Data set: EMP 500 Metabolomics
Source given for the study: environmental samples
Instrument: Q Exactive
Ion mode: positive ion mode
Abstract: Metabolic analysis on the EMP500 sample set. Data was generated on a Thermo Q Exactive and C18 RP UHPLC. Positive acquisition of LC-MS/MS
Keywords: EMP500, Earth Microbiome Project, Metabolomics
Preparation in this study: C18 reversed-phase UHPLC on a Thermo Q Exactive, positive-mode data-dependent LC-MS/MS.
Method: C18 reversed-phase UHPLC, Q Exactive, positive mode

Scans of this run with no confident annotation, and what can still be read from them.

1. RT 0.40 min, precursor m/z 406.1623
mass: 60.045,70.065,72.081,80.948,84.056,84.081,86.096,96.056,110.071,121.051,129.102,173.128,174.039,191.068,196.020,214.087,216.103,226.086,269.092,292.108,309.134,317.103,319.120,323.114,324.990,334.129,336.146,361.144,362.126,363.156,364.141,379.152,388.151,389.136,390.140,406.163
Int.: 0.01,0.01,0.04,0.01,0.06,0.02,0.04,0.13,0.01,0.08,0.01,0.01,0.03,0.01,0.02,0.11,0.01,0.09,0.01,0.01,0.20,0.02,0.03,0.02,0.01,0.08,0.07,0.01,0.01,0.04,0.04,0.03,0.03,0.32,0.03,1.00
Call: Candidate ion formulas, none certain: C20H20N7O3+ (score 0.24, explains 93%). Losses from the precursor: NH3 to 389.136, HNCO to 363.156. Fragments with one fitting formula: 121.051 C5H5N4+, 96.056 C4H6N3+, 86.096 C5H12N+, 84.081 C5H10N+, 84.056 C3H6N3+, 72.081 C4H10N+.

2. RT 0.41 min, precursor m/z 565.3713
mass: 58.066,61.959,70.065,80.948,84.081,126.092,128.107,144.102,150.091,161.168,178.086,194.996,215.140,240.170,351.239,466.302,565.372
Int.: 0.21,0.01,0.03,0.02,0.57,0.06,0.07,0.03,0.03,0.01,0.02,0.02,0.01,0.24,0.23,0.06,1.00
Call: Fragments with one fitting formula: 150.091 C9H12NO+, 128.107 C7H14NO+, 126.092 C7H12NO+, 84.081 C5H10N+, 58.066 C3H8N+.

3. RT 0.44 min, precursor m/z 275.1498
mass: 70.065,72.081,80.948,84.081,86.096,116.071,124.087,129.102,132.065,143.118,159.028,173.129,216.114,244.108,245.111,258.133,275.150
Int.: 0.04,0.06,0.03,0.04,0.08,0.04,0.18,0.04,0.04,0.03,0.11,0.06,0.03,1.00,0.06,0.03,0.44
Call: Candidate ion formulas, none certain: C14H19N4O2+ (score 0.44, explains 75%). Losses from the precursor: CH5N to 244.108. Fragments with one fitting formula: 173.129 C8H17N2O2+, 124.087 C6H10N3+, 86.096 C5H12N+, 72.081 C4H10N+.

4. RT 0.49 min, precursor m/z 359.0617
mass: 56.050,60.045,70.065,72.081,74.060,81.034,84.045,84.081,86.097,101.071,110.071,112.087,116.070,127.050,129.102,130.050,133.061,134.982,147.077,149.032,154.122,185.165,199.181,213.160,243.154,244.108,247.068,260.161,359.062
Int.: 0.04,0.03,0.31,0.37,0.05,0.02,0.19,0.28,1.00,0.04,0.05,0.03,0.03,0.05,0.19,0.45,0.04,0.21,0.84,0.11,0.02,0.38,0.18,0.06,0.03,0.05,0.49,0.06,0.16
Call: Candidate ion formulas, none certain: C11H17N2NaO8P+ (score 0.26, explains 79%). Fragments with one fitting formula: 147.077 C5H11N2O3+, 130.050 C5H8NO3+, 129.102 C6H13N2O+, 127.050 C5H7N2O2+, 86.097 C5H12N+, 84.081 C5H10N+, 84.045 C4H6NO+, 72.081 C4H10N+, 70.065 C4H8N+.

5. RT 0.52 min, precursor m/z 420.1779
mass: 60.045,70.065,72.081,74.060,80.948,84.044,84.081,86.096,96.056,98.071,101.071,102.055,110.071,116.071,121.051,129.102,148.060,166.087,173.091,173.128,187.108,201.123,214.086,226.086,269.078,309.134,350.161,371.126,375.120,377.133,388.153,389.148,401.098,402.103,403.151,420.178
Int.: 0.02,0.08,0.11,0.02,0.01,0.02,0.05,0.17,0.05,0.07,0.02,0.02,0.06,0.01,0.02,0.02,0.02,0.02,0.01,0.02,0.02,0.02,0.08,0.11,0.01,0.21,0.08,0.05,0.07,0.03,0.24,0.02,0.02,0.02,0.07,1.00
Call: Candidate ion formulas, none certain: C17H30N3O7S+ (score 0.48, explains 89%). Losses from the precursor: NH3 to 403.151, CH4O to 388.153, C2H7N to 375.120. Fragments with one fitting formula: 173.091 C7H13N2O3+, 166.087 C9H12NO2+, 129.102 C6H13N2O+, 121.051 C5H5N4+, 116.071 C5H10NO2+, 110.071 C5H8N3+, 102.055 C4H8NO2+, 101.071 C4H9N2O+, 96.056 C4H6N3+, 86.096 C5H12N+, 84.081 C5H10N+, 84.044 C4H6NO+, 74.060 C3H8NO+, 72.081 C4H10N+, 70.065 C4H8N+, 60.045 C2H6NO+.

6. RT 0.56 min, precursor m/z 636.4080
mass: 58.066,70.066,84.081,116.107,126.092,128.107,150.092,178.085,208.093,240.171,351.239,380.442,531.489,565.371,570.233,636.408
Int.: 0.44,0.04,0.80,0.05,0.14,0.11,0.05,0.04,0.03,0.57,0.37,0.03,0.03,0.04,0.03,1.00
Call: Fragments with one fitting formula: 150.092 C9H12NO+, 128.107 C7H14NO+, 126.092 C7H12NO+, 116.107 C6H14NO+, 84.081 C5H10N+, 58.066 C3H8N+.

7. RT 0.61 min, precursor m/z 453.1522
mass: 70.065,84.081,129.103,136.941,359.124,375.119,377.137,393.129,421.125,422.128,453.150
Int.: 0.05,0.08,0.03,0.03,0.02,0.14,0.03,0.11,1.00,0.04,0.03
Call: Fragments with one fitting formula: 84.081 C5H10N+, 70.065 C4H8N+.

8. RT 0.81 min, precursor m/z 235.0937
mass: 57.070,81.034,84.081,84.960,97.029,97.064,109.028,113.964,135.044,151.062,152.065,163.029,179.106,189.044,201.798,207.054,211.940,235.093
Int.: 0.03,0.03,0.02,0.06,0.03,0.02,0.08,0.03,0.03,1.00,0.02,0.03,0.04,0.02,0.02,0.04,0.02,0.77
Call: Tentative composition C11H16NaO4+. Another ion of the same compound would help confirm this.

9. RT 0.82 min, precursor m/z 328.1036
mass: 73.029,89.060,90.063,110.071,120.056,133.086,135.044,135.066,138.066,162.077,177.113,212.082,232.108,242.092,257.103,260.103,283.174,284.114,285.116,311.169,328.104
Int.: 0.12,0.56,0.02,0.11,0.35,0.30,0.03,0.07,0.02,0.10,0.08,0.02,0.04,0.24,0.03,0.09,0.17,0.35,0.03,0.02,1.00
ion: C3H5O2+,-,-,C5H8N3+,C6H6N3+,-,C8H7O2+,C6H7N4+,-,C7H8N5+,-,C12H10N3O+,C12H14N3O2+,C13H12N3O2+,C13H13N4O2+,C13H14N3O3+,-,C14H14N5O2+,-,-,C15H14N5O4+ precursor
Call: C15H14N5O4+; most likely C15H13N5O4 as [M+H]+. No structure assigned.

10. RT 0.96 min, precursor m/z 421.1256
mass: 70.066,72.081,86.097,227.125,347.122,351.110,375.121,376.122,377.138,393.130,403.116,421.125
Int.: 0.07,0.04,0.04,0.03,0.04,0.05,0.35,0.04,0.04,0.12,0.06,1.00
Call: Losses from the precursor: H2O to 403.116, CO2 to 377.138, CH2O2 to 375.121. Fragments with one fitting formula: 86.097 C5H12N+, 72.081 C4H10N+, 70.066 C4H8N+.

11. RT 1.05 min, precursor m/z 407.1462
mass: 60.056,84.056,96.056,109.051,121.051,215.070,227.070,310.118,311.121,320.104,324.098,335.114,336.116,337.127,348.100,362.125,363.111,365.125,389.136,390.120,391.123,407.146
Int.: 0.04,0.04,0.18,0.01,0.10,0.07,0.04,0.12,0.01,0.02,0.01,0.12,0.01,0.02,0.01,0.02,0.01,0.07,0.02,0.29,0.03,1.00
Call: Candidate ion formulas, none certain: C20H19N6O4+ (score 0.18, explains 83%). Losses from the precursor: NH3 to 390.120. Fragments with one fitting formula: 121.051 C5H5N4+, 96.056 C4H6N3+, 84.056 C3H6N3+.

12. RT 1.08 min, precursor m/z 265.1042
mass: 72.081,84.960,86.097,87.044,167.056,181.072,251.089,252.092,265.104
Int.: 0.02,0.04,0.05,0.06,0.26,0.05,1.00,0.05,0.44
ion: -,-,-,C4H7O2+,-,-,C11H16NaO5+,-,C12H18NaO5+ precursor
Call: Tentative composition C12H18NaO5+. Another ion of the same compound would help confirm this.

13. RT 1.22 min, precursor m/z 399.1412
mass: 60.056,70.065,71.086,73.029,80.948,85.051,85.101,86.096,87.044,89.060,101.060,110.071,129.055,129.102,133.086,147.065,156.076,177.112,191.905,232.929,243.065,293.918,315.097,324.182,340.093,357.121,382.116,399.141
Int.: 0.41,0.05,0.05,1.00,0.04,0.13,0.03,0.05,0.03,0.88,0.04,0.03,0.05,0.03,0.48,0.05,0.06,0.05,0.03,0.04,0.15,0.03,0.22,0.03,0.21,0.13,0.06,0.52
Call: Fragments with one fitting formula: 133.086 C6H13O3+, 89.060 C4H9O2+, 73.029 C3H5O2+, 71.086 C5H11+.

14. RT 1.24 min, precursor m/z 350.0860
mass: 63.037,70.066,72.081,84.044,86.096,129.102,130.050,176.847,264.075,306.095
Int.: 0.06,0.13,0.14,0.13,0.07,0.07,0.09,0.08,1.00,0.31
ion: -,C4H8N+,-,C4H6NO+,-,-,C5H8NO3+,-,C13H11N3NaO2+,C14H13N5NaO2+
Call: C15H13N5NaO4+; most likely C15H13N5O4 as [M+Na]+. No structure assigned. Another ion of the same compound would help confirm this.

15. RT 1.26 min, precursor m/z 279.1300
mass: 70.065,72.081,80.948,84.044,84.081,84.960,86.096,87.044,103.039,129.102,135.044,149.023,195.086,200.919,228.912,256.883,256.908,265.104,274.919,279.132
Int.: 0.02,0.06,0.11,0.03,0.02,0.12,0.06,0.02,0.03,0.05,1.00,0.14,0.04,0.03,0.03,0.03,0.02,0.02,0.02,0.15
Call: Fragments with one fitting formula: 129.102 C6H13N2O+, 86.096 C5H12N+, 72.081 C4H10N+.

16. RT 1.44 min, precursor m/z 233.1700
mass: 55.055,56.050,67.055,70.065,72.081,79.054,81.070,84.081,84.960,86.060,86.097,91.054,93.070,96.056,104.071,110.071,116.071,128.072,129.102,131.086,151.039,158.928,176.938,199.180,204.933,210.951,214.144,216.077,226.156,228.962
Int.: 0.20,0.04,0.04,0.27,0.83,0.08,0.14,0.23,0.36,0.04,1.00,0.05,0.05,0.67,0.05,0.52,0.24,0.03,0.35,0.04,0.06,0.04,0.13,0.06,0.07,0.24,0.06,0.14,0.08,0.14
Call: Fragments with one fitting formula: 129.102 C6H13N2O+, 86.097 C5H12N+, 84.081 C5H10N+, 72.081 C4H10N+, 70.065 C4H8N+, 55.055 C4H7+.
